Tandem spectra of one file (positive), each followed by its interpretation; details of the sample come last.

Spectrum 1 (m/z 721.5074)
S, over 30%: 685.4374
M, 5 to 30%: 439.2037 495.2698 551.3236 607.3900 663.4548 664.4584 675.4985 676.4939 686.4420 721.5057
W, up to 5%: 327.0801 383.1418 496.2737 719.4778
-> Best ion formula, uncertain: C44H70N2O4P+. Another ion of the same compound would help confirm this. Some main peaks are unassigned, so the spectrum may be mixed. RT 10.3 min.

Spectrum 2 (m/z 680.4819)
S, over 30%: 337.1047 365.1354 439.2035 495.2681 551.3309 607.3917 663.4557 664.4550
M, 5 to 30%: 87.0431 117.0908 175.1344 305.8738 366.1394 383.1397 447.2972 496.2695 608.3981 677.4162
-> Best ion formula, uncertain: C42H67NO4P+. This scan alone may not settle the call. RT 10.3 min.

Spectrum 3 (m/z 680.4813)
S, over 30%: 439.2038 [C26H32O4P+] 495.2663 [C30H40O4P+] 551.3265 [C34H48O4P+] 607.3889 [C38H56O4P+] 663.4540 [C42H64O4P+] 664.4589
M, 5 to 30%: 87.0453 117.0895 327.0790 [C18H16O4P+] 337.1039 365.1348 383.1392 [C22H24O4P+] 440.2076 496.2719 552.3328 608.3957 665.4561 677.4138
-> [M+NH4]+ of C42H63O4P, probably Tris(2,4-di-tert-butylphenyl)phosphate, CC(C)(C)c1ccc(OP(=O)(Oc2ccc(C(C)(C)C)cc2C(C)(C)C)Oc2ccc(C(C)(C)C)cc2C(C)(C)C)c(C(C)(C)C)c1. Class: Organic phosphoric acids and derivatives. (p = 0.75). RT 10.3 min.
Structure candidates for C42H63O4P [M+NH4]+, most likely first: Tris(2,4-di-tert-butylphenyl)phosphate, CC(C)(C)c1ccc(OP(=O)(Oc2ccc(C(C)(C)C)cc2C(C)(C)C)Oc2ccc(C(C)(C)C)cc2C(C)(C)C)c(C(C)(C)C)c1, p=75%; not listed, p=25%

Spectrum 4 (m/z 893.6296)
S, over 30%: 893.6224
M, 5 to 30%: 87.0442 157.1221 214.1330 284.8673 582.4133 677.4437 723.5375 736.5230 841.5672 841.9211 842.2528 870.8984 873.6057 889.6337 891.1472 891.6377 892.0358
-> Low-mass fragments fit 157.1221 C9H17O2+, 87.0442 C4H7O2+. RT 10.1 min.

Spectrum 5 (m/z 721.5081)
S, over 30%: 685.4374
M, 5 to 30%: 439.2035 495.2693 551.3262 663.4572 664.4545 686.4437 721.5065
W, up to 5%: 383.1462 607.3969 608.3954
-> Best ion formula, uncertain: C44H70N2O4P+. Another ion of the same compound would help confirm this. Some main peaks are unassigned, so the spectrum may be mixed. RT 10.3 min.

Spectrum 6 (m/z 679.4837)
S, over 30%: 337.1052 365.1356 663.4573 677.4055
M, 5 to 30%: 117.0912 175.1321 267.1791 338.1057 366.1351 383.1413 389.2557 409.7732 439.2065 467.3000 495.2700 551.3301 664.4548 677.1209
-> Low-mass fragments fit 117.0912 C6H13O2+. RT 10.3 min.

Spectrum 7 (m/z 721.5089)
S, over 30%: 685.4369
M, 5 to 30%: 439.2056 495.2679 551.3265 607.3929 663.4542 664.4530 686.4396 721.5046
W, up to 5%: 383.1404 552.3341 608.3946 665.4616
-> Best ion formula, uncertain: C44H70N2O4P+. Another ion of the same compound would help confirm this. Some main peaks are unassigned, so the spectrum may be mixed. RT 10.3 min.

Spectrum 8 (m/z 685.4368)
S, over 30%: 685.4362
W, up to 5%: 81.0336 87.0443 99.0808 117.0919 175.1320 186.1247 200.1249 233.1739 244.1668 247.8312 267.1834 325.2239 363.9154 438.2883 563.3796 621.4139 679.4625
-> Best ion formula, uncertain: C42H63NaO4P+. Another ion of the same compound would help confirm this. RT 10.3 min.

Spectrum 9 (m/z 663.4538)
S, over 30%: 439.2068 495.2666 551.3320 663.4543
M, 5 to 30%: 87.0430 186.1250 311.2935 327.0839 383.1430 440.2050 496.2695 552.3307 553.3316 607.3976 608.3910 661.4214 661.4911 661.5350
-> Ion formula C42H64O4P+; adduct and structure open. This scan alone may not settle the call. RT 10.3 min.

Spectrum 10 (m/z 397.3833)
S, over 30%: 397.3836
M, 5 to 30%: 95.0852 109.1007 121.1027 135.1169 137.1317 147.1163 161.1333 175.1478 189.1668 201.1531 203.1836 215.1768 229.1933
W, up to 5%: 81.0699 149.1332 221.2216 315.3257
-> Ion formula C29H49+; adduct and structure open. RT 10.2 min.

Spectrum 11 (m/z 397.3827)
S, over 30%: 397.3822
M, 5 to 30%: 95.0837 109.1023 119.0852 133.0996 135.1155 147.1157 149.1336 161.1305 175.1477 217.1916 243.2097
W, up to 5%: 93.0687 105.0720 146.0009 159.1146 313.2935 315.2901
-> Ion formula C29H49+; adduct and structure open. RT 10.2 min.

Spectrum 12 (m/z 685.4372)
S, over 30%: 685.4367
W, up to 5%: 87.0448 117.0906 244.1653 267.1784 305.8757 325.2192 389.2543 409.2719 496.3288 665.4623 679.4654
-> Best ion formula, uncertain: C42H63NaO4P+. Another ion of the same compound would help confirm this. RT 10.3 min.

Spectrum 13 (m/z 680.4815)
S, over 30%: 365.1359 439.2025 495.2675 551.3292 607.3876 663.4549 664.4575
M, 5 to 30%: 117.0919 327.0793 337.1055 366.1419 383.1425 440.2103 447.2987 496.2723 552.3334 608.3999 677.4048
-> [M+NH4]+ of C42H63O4P, probably Tris(2,4-di-tert-butylphenyl)phosphate, CC(C)(C)c1ccc(OP(=O)(Oc2ccc(C(C)(C)C)cc2C(C)(C)C)Oc2ccc(C(C)(C)C)cc2C(C)(C)C)c(C(C)(C)C)c1. RT 10.3 min.

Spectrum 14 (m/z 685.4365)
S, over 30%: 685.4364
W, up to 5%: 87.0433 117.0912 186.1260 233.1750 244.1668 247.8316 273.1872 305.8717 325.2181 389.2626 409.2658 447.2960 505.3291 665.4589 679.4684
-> Best ion formula, uncertain: C42H63NaO4P+. Another ion of the same compound would help confirm this. RT 10.3 min.

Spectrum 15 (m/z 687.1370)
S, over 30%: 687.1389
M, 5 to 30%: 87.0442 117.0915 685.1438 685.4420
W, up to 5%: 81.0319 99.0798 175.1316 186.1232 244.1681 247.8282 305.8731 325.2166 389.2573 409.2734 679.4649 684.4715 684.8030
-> Low-mass fragments fit 117.0915 C6H13O2+, 87.0442 C4H7O2+. RT 10.2 min.

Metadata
Organism or sample type: Homo sapiens
MS platform: maXis
Material: feces
Title: Danone fermentation study
Repository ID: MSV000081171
